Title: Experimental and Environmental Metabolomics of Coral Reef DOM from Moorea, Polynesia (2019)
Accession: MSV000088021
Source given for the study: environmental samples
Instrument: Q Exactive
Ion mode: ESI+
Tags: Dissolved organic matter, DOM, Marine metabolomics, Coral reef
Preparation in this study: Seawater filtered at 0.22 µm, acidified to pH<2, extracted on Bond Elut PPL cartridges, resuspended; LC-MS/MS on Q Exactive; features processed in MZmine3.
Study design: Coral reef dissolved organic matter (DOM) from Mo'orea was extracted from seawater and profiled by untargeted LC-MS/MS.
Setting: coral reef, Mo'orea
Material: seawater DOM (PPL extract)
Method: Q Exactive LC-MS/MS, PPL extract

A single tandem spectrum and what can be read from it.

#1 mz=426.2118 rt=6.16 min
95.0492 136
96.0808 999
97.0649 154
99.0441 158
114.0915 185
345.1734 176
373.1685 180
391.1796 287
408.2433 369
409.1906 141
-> Ion formula probably C21H32NO8+. Confidence 0.72.
Annotated peaks: 99.0441 C5H7O2+ | 97.0649 C6H9O+ | 95.0492 C6H7O+
